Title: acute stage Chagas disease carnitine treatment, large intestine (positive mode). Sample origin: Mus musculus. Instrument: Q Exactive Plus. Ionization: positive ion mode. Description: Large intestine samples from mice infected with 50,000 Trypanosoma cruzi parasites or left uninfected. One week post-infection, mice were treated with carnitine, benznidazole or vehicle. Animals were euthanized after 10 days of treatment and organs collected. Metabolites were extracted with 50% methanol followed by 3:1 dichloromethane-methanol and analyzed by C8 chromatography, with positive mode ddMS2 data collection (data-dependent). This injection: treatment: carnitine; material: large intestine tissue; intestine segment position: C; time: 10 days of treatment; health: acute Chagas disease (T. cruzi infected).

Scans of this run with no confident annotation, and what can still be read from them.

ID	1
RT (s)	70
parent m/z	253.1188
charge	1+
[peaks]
1) 55.055,21 = C4H7+
2) 57.071,18 = C4H9+
3) 60.045,71 = C2H6NO+
4) 67.055,24 = C5H7+
5) 69.070,31 = C5H9+
6) 70.066,42 = C4H8N+
7) 72.081,25 = C4H10N+
8) 79.055,12 = C6H7+
9) 81.070,32 = C6H9+
10) 83.086,16 = C6H11+
11) 84.045,17 = C4H6NO+
12) 84.081,83 = C5H10N+
13) 86.097,38 = C5H12N+
14) 93.070,15 = C7H9+
15) 95.086,29 = C7H11+
16) 109.102,15 = C8H13+
17) 120.081,100 = C8H10N+
18) 129.102,21 = C6H13N2O+
19) 136.062,26 = C4H10NO4+
20) 136.931,13
21) 148.112,24 = C10H14N+
22) 154.941,14
23) 162.077,16 = C6H12NO4+ (loss of C6H5N)
24) 166.086,65 = C9H12NO2+ (loss of C3H5NO2)
25) 175.123,19 = C11H15N2+ (loss of CH2O4)
26) 195.063,13
27) 207.113,14 = C11H15N2O2+ (loss of CH2O2)
28) 253.117,21 = precursor
//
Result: Likely Ser-phe, NC(CO)C(=O)NC(Cc1ccccc1)C(=O)O or a close isomer (C12H16N2O4, [M+H]+). (p = 0.75).
Possible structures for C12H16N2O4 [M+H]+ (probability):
75% Ser-phe, NC(CO)C(=O)NC(Cc1ccccc1)C(=O)O
25% none of these

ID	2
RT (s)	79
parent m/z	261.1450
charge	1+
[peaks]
1) 56.050,5 = C3H6N+
2) 57.071,6 = C4H9+
3) 67.055,12 = C5H7+
4) 69.071,11 = C5H9+
5) 70.066,26 = C4H8N+
6) 72.081,11 = C4H10N+
7) 81.070,13 = C6H9+
8) 84.045,48 = C4H6NO+
9) 84.081,37 = C5H10N+
10) 86.097,100 = C5H12N+
11) 91.055,6 = C7H7+
12) 93.070,6 = C7H9+
13) 95.086,12 = C7H11+
14) 98.984,6
15) 101.071,13 = C4H9N2O+
16) 102.055,6 = C4H8NO2+
17) 105.070,6 = C8H9+
18) 109.101,6 = C8H13+
19) 110.072,7
20) 120.081,6 = C8H10N+
21) 129.066,6 = C5H9N2O2+
22) 129.102,10 = C6H13N2O+
23) 130.050,9 = C5H8NO3+
24) 130.086,7 = C6H12NO2+
25) 132.102,42 = C6H14NO2+
26) 198.113,8 = C10H16NO3+ (loss of CH5NO2)
27) 244.117,6
28) 261.145,9 = precursor
//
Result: Tentatively gamma-Glutamylleucine, CC(C)CC(NC(=O)CCC(N)C(=O)O)C(=O)O or a related isomer (C11H20N2O5, [M+H]+). Likely class: Carboxylic acids and derivatives. (p = 0.59).
Possible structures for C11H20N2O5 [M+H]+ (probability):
22% gamma-Glutamylleucine, CC(C)CC(NC(=O)CCC(N)C(=O)O)C(=O)O
17% gamma-Glu-Ile, CCC(C)C(NC(=O)CCC(N)C(=O)O)C(=O)O
3% 2-[[(4S)-4-amino-4-carboxybutanoyl]amino]hexanoic acid, CCCCC(NC(=O)CCC(N)C(=O)O)C(=O)O
58% none of these

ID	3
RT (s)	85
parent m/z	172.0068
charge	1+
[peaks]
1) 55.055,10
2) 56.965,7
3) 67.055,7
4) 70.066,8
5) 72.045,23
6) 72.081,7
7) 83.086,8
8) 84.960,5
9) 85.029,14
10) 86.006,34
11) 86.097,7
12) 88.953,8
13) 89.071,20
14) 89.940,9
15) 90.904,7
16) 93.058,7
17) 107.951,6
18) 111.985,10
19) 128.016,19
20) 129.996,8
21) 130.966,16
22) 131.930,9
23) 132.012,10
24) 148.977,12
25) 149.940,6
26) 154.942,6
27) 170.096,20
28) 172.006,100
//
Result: Ion formula probably C6H6NO3S+. This spectrum alone may not be enough to confirm it.

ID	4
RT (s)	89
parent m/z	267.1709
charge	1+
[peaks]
1) 55.055,33 = C4H7+
2) 57.071,30 = C4H9+
3) 67.055,38 = C5H7+
4) 69.070,40 = C5H9+
5) 70.066,40 = C4H8N+
6) 71.086,17 = C5H11+
7) 72.081,93 = C4H10N+
8) 74.061,15 = C3H8NO+
9) 79.055,15 = C6H7+
10) 81.070,51 = C6H9+
11) 83.086,28 = C6H11+
12) 84.081,39 = C5H10N+
13) 86.097,23 = C5H12N+
14) 93.070,18 = C7H9+
15) 95.086,52 = C7H11+
16) 97.102,17 = C7H13+
17) 107.086,13 = C8H11+
18) 109.101,26 = C8H13+
19) 120.081,16 = C8H10N+
20) 121.101,17 = C9H13+
21) 135.117,14 = C10H15+
22) 136.062,69
23) 137.060,100 = C8H9O2+
24) 179.070,17 = C10H11O3+ (loss of C4H12N2)
25) 247.242,14
26) 250.143,57 = C14H20NO3+ (loss of NH3)
27) 265.252,26
28) 267.170,75 = precursor
//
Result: Tentatively COc1cc(CCC(=O)NCCCCN)ccc1O (C14H22N2O3, [M+H]+). (p = 0.56).
Possible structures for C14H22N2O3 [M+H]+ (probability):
56% COc1cc(CCC(=O)NCCCCN)ccc1O
3% COc1ccc(CCC(=O)NCCCCN)cc1O (in silico)
41% none of these

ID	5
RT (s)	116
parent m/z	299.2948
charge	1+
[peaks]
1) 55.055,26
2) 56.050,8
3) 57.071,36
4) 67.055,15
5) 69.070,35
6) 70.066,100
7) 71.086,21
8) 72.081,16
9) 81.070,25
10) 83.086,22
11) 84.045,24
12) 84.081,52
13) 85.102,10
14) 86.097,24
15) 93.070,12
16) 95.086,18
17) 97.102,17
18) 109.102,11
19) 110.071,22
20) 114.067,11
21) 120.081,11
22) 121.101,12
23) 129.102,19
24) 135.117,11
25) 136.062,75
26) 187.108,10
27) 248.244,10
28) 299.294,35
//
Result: Fragments with one fitting formula: 97.102 C7H13+, 95.086 C7H11+, 93.070 C7H9+, 86.097 C5H12N+, 85.102 C6H13+, 84.081 C5H10N+, 84.045 C4H6NO+, 83.086 C6H11+, 81.070 C6H9+, 72.081 C4H10N+, 71.086 C5H11+, 70.066 C4H8N+, 69.070 C5H9+, 67.055 C5H7+, 57.071 C4H9+, 56.050 C3H6N+, 55.055 C4H7+.

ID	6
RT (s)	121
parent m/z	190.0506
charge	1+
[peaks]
1) 56.966,3
2) 70.066,3
3) 72.081,5
4) 79.055,4
5) 84.081,9
6) 85.029,4
7) 86.097,4
8) 91.055,7 = C7H7+ (loss of C3HNO3)
9) 93.070,3
10) 105.070,5
11) 105.963,20
12) 116.050,6 = C8H6N+ (loss of C2H2O3)
13) 121.966,7
14) 134.060,11 = C8H8NO+ (loss of C2O2)
15) 139.982,3
16) 144.044,7 = C9H6NO+ (loss of CH2O2)
17) 146.060,47 = C9H8NO+ (loss of CO2)
18) 148.039,3
19) 149.953,7
20) 162.055,100 = C9H8NO2+ (loss of CO)
21) 163.059,9
22) 167.977,5
23) 190.050,21 = precursor
//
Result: Ion formula probably C10H8NO3+. (p = 0.71).
Possible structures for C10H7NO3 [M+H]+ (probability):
39% Kynurenic acid, O=C(O)c1cc(=O)c2ccccc2[nH]1
61% none of these

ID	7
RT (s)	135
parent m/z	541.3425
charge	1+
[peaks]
1) 56.050,8 = C3H6N+
2) 60.045,7 = C2H6NO+
3) 70.066,100 = C4H8N+
4) 71.069,4
5) 72.081,26 = C4H10N+
6) 74.061,4
7) 84.045,17 = C4H6NO+
8) 84.081,39 = C5H10N+
9) 86.097,28 = C5H12N+
10) 98.060,6 = C5H8NO+
11) 98.097,4
12) 102.055,10 = C4H8NO2+
13) 107.049,6 = C7H7O+
14) 110.072,13 = C5H8N3+
15) 112.112,14 = C7H14N+
16) 116.071,6 = C5H10NO2+
17) 120.081,8 = C8H10N+
18) 127.087,3
19) 129.102,21 = C6H13N2O+
20) 129.139,6 = C7H17N2+
21) 136.076,5 = C8H10NO+
22) 155.118,4
23) 163.075,8 = C10H11O2+
24) 191.070,41 = C11H11O3+
25) 192.074,5
26) 229.155,4 = C11H21N2O3+
27) 248.128,5
28) 541.339,29 = precursor
//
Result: Ion formula probably C30H45N4O5+. (p = 0.63)

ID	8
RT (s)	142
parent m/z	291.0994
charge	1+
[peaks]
1) 55.055,24 = C4H7+
2) 67.055,32 = C5H7+
3) 69.071,19 = C5H9+
4) 70.066,49 = C4H8N+
5) 79.055,28 = C6H7+
6) 81.070,36 = C6H9+
7) 84.081,51 = C5H10N+
8) 85.029,23 = C4H5O2+
9) 86.097,30
10) 91.055,25 = C7H7+
11) 93.070,27 = C7H9+
12) 95.086,22 = C7H11+
13) 105.070,20 = C8H9+
14) 107.086,19 = C8H11+
15) 110.072,22
16) 118.065,25 = C8H8N+
17) 130.065,89 = C9H8N+
18) 132.081,36 = C9H10N+
19) 137.046,100 = C4H9O5+
20) 146.060,19 = C9H8NO+
21) 159.092,80 = C10H11N2+
22) 160.039,25 = C9H6NO2+
23) 166.086,67 = C9H12NO2+
24) 170.060,32 = C11H8NO+
25) 185.070,36 = C11H9N2O+
26) 188.071,37 = C11H10NO2+
27) 227.081,38 = C13H11N2O2+ (loss of CH2O2 + H2O)
28) 245.092,81 = C13H13N2O3+ (loss of CH2O2)
//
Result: Tentatively Malonyltryptophan, O=C(O)CC(=O)NC(Cc1c[nH]c2ccccc12)C(=O)O (C14H14N2O5, [M+H]+). (p = 0.56).
Possible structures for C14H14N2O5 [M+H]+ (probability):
56% Malonyltryptophan, O=C(O)CC(=O)NC(Cc1c[nH]c2ccccc12)C(=O)O
44% none of these

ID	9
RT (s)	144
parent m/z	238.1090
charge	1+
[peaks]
1) 55.055,15 = C4H7+
2) 57.071,9 = C4H9+
3) 67.055,21 = C5H7+
4) 69.070,15 = C5H9+
5) 70.066,9 = C4H8N+
6) 72.082,9 = C4H10N+
7) 79.055,19 = C6H7+
8) 81.034,11 = C5H5O+
9) 81.070,28 = C6H9+
10) 83.050,9 = C5H7O+
11) 83.086,10 = C6H11+
12) 84.081,25 = C5H10N+
13) 91.055,17 = C7H7+
14) 93.070,23 = C7H9+
15) 95.050,11 = C6H7O+
16) 95.086,20 = C7H11+
17) 97.065,10 = C6H9O+
18) 105.070,16 = C8H9+
19) 107.086,18 = C8H11+
20) 109.065,9 = C7H9O+
21) 109.102,11 = C8H13+
22) 119.086,10 = C9H11+
23) 120.081,100 = C8H10N+
24) 123.081,9 = C8H11O+
25) 134.097,20 = C9H12N+
26) 138.019,10 = C6H4NO3+
27) 164.070,13 = C9H10NO2+ (loss of C3H6O2)
28) 192.102,26 = C11H14NO2+ (loss of CH2O2)
//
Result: Ion formula probably C12H16NO4+. Another ion of the same compound would help confirm this. (p = 0.71)

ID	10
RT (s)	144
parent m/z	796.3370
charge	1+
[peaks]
1) 56.050,8 = C3H6N+
2) 60.045,5 = C2H6NO+
3) 70.066,100 = C4H8N+
4) 71.069,4
5) 72.081,16 = C4H10N+
6) 74.061,4
7) 84.045,16 = C4H6NO+
8) 84.081,36 = C5H10N+
9) 86.097,33 = C5H12N+
10) 88.040,3
11) 98.060,4 = C5H8NO+
12) 102.055,7 = C4H8NO2+
13) 104.053,4
14) 110.072,13 = C5H8N3+
15) 116.071,4 = C5H10NO2+
16) 120.081,17 = C8H10N+
17) 127.087,3
18) 129.102,24 = C6H13N2O+
19) 136.076,5 = C8H10NO+
20) 141.102,3
21) 155.082,4
22) 183.149,3
23) 225.121,4
24) 296.158,13
25) 409.243,3
26) 796.332,5 = precursor
//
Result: C32H51N7NaO15+; most likely C32H51N7O15 as [M+Na]+. No structure assigned. Another ion of the same compound would help confirm this. (p = 0.74)

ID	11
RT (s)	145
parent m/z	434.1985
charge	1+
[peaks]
1) 55.055,13 = C4H7+
2) 56.050,24 = C3H6N+
3) 61.011,11 = C2H5S+
4) 67.055,20 = C5H7+
5) 69.071,12 = C5H9+
6) 70.066,100 = C4H8N+
7) 72.081,36 = C4H10N+
8) 76.022,40 = C2H6NS+
9) 84.045,56 = C4H6NO+
10) 84.081,70 = C5H10N+
11) 85.029,11 = C4H5O2+
12) 86.097,88 = C5H12N+
13) 98.060,11 = C5H8NO+
14) 102.055,30 = C4H8NO2+
15) 104.053,17 = C4H10NS+
16) 109.101,12 = C8H13+
17) 110.072,40 = C5H8N3+
18) 120.081,31 = C8H10N+
19) 127.112,16 = C8H15O+
20) 129.102,28 = C6H13N2O+
21) 130.050,12 = C5H8NO3+
22) 132.102,11 = C6H14NO2+
23) 159.083,56 = C8H15OS+
24) 162.022,16 = C5H8NO3S+
25) 179.048,20
26) 202.126,11 = C10H20NOS+
27) 243.134,16 = C11H19N2O4+
28) 287.142,53 = C13H23N2O3S+
//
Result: C18H32N3O7S+; most likely C18H31N3O7S as [M+H]+. No structure assigned. This scan alone may not settle the call. (p = 0.83).
Possible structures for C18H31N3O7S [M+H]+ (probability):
17% CCCCCC(=O)CCSCC(NC(=O)CCC(N)C(=O)O)C(=O)NCC(=O)O (in silico)
3% CCCCCC(CC=O)SCC(NC(=O)CCC(N)C(=O)O)C(=O)NCC(=O)O
80% none of these

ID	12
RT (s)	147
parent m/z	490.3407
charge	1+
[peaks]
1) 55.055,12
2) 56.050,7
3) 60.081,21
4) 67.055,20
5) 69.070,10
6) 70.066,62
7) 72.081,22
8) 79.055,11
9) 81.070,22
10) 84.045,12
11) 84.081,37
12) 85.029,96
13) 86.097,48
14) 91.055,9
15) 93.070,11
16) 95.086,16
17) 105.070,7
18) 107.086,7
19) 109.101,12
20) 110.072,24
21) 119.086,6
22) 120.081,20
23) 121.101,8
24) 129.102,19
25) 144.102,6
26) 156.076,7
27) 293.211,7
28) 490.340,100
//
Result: Fragments with one fitting formula: 156.076 C6H10N3O2+, 121.101 C9H13+, 120.081 C8H10N+, 119.086 C9H11+, 109.101 C8H13+, 107.086 C8H11+, 105.070 C8H9+, 95.086 C7H11+, 93.070 C7H9+, 91.055 C7H7+, 86.097 C5H12N+, 85.029 C4H5O2+, 84.081 C5H10N+, 84.045 C4H6NO+, 81.070 C6H9+, 79.055 C6H7+, 72.081 C4H10N+, 70.066 C4H8N+, 69.070 C5H9+, 67.055 C5H7+, 60.081 C3H10N+, 56.050 C3H6N+, 55.055 C4H7+.

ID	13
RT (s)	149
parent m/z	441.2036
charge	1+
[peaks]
1) 67.055,5 = C5H7+
2) 70.066,18 = C4H8N+
3) 71.086,6 = C5H11+
4) 72.081,14 = C4H10N+
5) 81.070,9 = C6H9+
6) 84.081,16 = C5H10N+
7) 86.097,14 = C5H12N+
8) 91.055,7 = C7H7+ benzyl/tropylium
9) 93.070,5 = C7H9+
10) 95.086,6 = C7H11+
11) 104.107,10 = C5H14NO+
12) 105.070,5 = C8H9+
13) 110.071,6
14) 117.034,19 = C8H5O+
15) 120.081,7 = C8H10N+
16) 137.060,8 = C8H9O2+
17) 145.028,52 = C9H5O2+
18) 149.060,9 = C9H9O2+ from *C=Cc1ccc(O)c(OC)c1
19) 177.054,100 = C10H9O3+ feruloyl acylium
20) 178.058,10
21) 184.073,11 = C9H12O4+•
22) 202.053,12
23) 216.069,32 = C15H8N2+•
24) 265.154,33 = C14H21N2O3+ from *NCCCCNC(=O)C=Cc1ccc(O)c(OC)c1
25) 266.157,6
26) 310.110,5
27) 424.214,90
28) 425.217,14
//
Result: Likely Diferuloyl putrescine, COc1cc(C=CC(=O)NCCCCNC(=O)C=Cc2ccc(O)c(OC)c2)ccc1O (C24H28N2O6, [M+H]+). This scan alone may not settle the call. (p = 0.74).
Possible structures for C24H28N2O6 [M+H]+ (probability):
74% Diferuloyl putrescine, COc1cc(C=CC(=O)NCCCCNC(=O)C=Cc2ccc(O)c(OC)c2)ccc1O
26% none of these

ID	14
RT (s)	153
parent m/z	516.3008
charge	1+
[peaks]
1) 55.055,12 = C4H7+
2) 67.055,10 = C5H7+
3) 70.066,100 = C4H8N+
4) 72.081,16 = C4H10N+
5) 81.070,14 = C6H9+
6) 84.045,11 = C4H6NO+
7) 84.081,29 = C5H10N+
8) 86.097,59 = C5H12N+
9) 91.055,11 = C7H7+
10) 93.070,12 = C7H9+
11) 95.086,12 = C7H11+
12) 104.107,14 = C5H14NO+
13) 105.070,13 = C8H9+
14) 107.086,13 = C8H11+
15) 110.071,17
16) 119.086,13 = C9H11+
17) 126.022,53 = C2H8NO3S+
18) 129.102,10
19) 145.101,13 = C11H13+
20) 157.101,12 = C12H13+
21) 159.117,12 = C12H15+
22) 199.148,9 = C15H19+
23) 209.132,15 = C16H17+
24) 229.154,44
25) 319.242,12 = C24H31+
26) 337.252,31 = C24H33O+
27) 462.267,64 = C26H40NO4S+ (loss of 3 H2O)
28) 463.270,16
//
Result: Tentatively taurohyocholic acid, CC(CCC(=O)NCCS(=O)(=O)O)C1CCC2C3C(O)C(O)C4CC(O)CCC4(C)C3CCC12C or a related isomer (C26H45NO7S, [M+H]+). (p = 0.65).
Possible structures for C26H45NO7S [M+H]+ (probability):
8% CC(CCC(=O)NCCS(=O)(=O)O)C1CCC2C3(O)CCC4CC(O)CCC4(C)C3CC(O)C12C
3% taurohyocholic acid, CC(CCC(=O)NCCS(=O)(=O)O)C1CCC2C3C(O)C(O)C4CC(O)CCC4(C)C3CCC12C
89% none of these

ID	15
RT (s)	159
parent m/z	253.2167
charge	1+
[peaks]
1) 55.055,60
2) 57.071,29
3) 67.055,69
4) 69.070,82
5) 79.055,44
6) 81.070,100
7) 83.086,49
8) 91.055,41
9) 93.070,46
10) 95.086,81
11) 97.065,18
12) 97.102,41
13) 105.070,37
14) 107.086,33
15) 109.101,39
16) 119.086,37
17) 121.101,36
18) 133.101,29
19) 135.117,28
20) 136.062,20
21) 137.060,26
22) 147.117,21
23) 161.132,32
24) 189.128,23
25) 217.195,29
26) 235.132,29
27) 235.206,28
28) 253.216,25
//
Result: Neutral losses: H2O to 235.206, 2 H2O to 217.195. Fragments with one fitting formula: 135.117 C10H15+, 121.101 C9H13+, 109.101 C8H13+, 107.086 C8H11+, 97.102 C7H13+, 95.086 C7H11+, 93.070 C7H9+, 83.086 C6H11+, 81.070 C6H9+, 79.055 C6H7+, 69.070 C5H9+, 67.055 C5H7+, 57.071 C4H9+, 55.055 C4H7+.

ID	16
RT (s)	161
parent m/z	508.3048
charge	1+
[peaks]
1) 55.055,3
2) 60.081,15 = C3H10N+
3) 67.055,5 = C5H7+
4) 69.071,4
5) 70.066,9 = C4H8N+
6) 71.074,6
7) 72.081,3
8) 79.055,4 = C6H7+
9) 81.070,6 = C6H9+
10) 84.081,8 = C5H10N+
11) 86.097,54 = C5H12N+
12) 91.055,4
13) 93.070,3
14) 95.086,5 = C7H11+
15) 98.985,4
16) 104.107,100 = C5H14NO+
17) 105.070,3
18) 110.072,3
19) 125.000,29 = C2H6O4P+
20) 129.102,3
21) 184.073,95 = C5H15NO4P+
22) 185.077,3
23) 492.308,8
24) 508.302,19 = precursor
//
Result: C24H47NO8P+; most likely C24H46NO8P as [M+H]+. No structure assigned. (p = 0.82)

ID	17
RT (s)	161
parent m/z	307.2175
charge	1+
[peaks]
1) 55.055,5 = C4H7+
2) 57.071,2
3) 67.055,7 = C5H7+
4) 69.070,4 = C5H9+
5) 70.066,3
6) 79.055,5 = C6H7+
7) 81.070,8 = C6H9+
8) 83.086,4 = C6H11+
9) 84.045,4
10) 84.081,5 = C5H10N+
11) 91.055,77 = C7H7+
12) 92.058,5
13) 93.070,5 = C7H9+
14) 95.086,7 = C7H11+
15) 98.097,4 = C6H12N+
16) 105.070,3
17) 106.066,5 = C7H8N+
18) 107.086,3 = C8H11+
19) 108.081,3
20) 109.102,3 = C8H13+
21) 119.086,3
22) 121.029,3
23) 121.101,3
24) 133.076,2
25) 166.077,3
26) 181.101,12 = C14H13+
27) 225.139,11 = C15H17N2+ (loss of C6H10)
28) 307.216,100 = precursor
//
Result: Ion formula probably C21H27N2+. (p = 0.53)

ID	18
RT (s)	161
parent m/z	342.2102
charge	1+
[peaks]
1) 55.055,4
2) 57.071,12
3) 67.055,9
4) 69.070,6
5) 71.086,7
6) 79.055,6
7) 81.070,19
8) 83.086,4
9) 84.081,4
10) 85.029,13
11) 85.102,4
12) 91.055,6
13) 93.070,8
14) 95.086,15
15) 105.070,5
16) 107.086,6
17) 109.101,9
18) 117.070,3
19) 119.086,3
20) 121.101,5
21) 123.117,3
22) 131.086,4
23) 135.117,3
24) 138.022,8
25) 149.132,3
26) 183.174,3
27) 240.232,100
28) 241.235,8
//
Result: Candidate ion formulas, none certain: C18H32NO3S+ (95% of fragment height). If right, neutral C18H31NO3S, [M+H]+. Assuming C18H32NO3S+: fragments: 240.232 C15H30NO+, 138.022 C3H8NO3S+, 131.086 C10H11+, 121.101 C9H13+, 109.101 C8H13+, 107.086 C8H11+, 105.070 C8H9+, 95.086 C7H11+, 93.070 C7H9+, 91.055 C7H7+, 85.102 C6H13+, 85.029 C4H5O2+, 83.086 C6H11+, 81.070 C6H9+, 79.055 C6H7+, 71.086 C5H11+, 69.070 C5H9+, 67.055 C5H7+, 57.071 C4H9+, 55.055 C4H7+.

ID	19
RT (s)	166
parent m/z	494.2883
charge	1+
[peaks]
1) 55.055,17 = C4H7+
2) 57.071,17 = C4H9+
3) 60.081,13 = C3H10N+
4) 62.061,17 = C2H8NO+
5) 67.055,30 = C5H7+
6) 69.070,30 = C5H9+
7) 70.066,13 = C4H8N+
8) 71.086,16 = C5H11+
9) 79.055,14 = C6H7+
10) 81.070,36 = C6H9+
11) 83.086,13 = C6H11+
12) 84.081,20 = C5H10N+
13) 86.097,47 = C5H12N+
14) 93.070,17 = C7H9+
15) 95.086,32 = C7H11+
16) 98.984,25 = H4O4P+
17) 104.107,90 = C5H14NO+
18) 107.086,13 = C8H11+
19) 109.101,24 = C8H13+
20) 112.112,15 = C7H14N+
21) 121.101,13 = C9H13+
22) 125.000,28 = C2H6O4P+
23) 183.138,15 = C11H19O2+
24) 184.073,100 = C5H15NO4P+
25) 279.231,24 = C18H31O2+
26) 353.268,89 = C21H37O4+
27) 354.272,19
28) 433.235,56 = C21H38O7P+ (loss of C2H7NO)
//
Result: Ion formula probably C23H45NO8P+. Another ion of the same compound would help confirm this. (p = 0.65)
